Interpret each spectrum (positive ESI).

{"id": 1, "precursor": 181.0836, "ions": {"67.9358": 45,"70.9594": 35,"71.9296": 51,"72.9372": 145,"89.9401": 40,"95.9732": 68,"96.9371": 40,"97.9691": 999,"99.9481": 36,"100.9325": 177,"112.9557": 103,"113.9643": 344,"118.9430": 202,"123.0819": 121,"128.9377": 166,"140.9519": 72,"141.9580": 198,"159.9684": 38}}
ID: Likely inorganic or metal-containing ion. Estimated probability 0.80. It comes off at 13.4 min.

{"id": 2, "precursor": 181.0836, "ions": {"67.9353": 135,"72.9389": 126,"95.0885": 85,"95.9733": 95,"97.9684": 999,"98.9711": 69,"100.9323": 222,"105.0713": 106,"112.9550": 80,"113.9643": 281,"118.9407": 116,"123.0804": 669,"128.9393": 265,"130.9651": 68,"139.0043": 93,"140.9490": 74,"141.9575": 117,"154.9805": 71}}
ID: Likely inorganic or metal-containing ion. Estimated probability 0.80. It comes off at 13.5 min.

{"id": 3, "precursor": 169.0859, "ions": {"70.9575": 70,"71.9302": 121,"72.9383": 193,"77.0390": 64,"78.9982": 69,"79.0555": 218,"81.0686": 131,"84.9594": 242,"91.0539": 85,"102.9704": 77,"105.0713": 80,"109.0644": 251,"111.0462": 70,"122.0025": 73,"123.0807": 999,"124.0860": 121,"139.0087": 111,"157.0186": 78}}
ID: Losses from the precursor: C2H4O2 to 109.0644. Main product ions: 109.0644 C7H9O+, 91.0539 C7H7+, 77.0390 C6H5+. Ion C9H13O3+, likely [M+H]+ of C9H12O3; structure open. Estimated probability 0.82. It comes off at 13.5 min.

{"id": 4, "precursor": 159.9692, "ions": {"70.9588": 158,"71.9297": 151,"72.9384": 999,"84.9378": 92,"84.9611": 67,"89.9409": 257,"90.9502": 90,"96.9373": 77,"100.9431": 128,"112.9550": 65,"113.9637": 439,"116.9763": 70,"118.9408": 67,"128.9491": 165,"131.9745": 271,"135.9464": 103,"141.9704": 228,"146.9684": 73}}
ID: Likely inorganic or metal-containing ion. Estimated probability 0.80. It comes off at 13.4 min.

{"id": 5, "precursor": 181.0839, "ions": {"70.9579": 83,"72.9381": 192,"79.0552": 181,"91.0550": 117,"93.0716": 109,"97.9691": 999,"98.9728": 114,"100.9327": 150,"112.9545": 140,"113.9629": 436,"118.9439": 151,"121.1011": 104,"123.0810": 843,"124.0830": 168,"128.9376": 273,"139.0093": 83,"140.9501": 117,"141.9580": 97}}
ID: Likely inorganic or metal-containing ion. Estimated probability 0.80. It comes off at 13.5 min.

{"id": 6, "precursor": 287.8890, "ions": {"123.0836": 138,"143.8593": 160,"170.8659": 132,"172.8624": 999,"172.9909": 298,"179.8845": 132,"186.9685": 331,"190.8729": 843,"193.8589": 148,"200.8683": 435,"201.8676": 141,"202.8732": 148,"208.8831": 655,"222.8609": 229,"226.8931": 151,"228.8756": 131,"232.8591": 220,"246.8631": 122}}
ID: Likely inorganic or metal-containing ion. Estimated probability 0.80. It comes off at 13.4 min.

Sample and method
Species named by the depositors: Homo sapiens
MS platform: maXis
Preparation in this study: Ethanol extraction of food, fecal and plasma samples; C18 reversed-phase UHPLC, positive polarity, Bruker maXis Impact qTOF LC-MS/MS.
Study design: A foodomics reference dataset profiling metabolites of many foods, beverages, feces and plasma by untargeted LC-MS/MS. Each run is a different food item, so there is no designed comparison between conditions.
This injection: method: C18 RP-UHPLC, positive polarity, Bruker maXis Impact; extract: ethanol
Study: CIAO C18-LC-MS/MS Positive Polarity
